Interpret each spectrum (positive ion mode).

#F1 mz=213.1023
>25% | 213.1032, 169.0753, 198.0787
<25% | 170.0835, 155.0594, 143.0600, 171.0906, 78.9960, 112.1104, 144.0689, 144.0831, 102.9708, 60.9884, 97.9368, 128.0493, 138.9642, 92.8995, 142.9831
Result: Ion C13H13N2O+, likely [M+H]+ of C13H12N2O; structure open. This scan alone may not settle the call. (p = 0.85). RT 1665 s.
Structure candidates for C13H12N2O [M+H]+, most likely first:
Harmine, COc1ccc2c(c1)[nH]c1c(C)nccc12 23%
6-Methoxyharman, COc1ccc2[nH]c3c(C)nccc3c2c1 9%
other 68%
Fragment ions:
213.1032 = C13H13N2O+ precursor
198.0787 = C12H10N2O+•
170.0835 = C11H10N2+•
169.0753 = C11H9N2+ (C2H4O lost)
155.0594 = C10H7N2+ (C3H6O lost)
144.0689 = C9H8N2+•
143.0600 = C9H7N2+ (C4H6O lost)
128.0493 = C9H6N+ (C4H7NO lost)

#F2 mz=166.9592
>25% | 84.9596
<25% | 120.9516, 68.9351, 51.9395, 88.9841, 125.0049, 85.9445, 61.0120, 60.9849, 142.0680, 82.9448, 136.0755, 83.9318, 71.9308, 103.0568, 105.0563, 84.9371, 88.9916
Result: Reads as inorganic or metal-containing ion. (p = 0.65). RT 1664 s.

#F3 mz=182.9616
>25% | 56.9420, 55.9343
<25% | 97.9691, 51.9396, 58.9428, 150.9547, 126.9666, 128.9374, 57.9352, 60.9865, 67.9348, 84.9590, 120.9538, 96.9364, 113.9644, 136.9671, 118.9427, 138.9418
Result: Reads as inorganic or metal-containing ion. (p = 0.80). RT 1665 s.

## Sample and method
Sample origin: Pseudomonas aeruginosa
Instrument: timsTOF Pro
Preparation in this study: Cell pellets extracted in methanol with internal standards, dried, resuspended in 50% acetonitrile with 0.1% formic acid; reversed-phase C18 UHPLC on a Bruker timsTOF Pro, ESI positive.
Sample: method: reversed-phase C18 LC-MS, ESI positive, timsTOF Pro; extract: methanol; strain: isolate CH4681; time: grown to OD600 about 2; material: bacterial cell pellet; medium: LB medium
Project: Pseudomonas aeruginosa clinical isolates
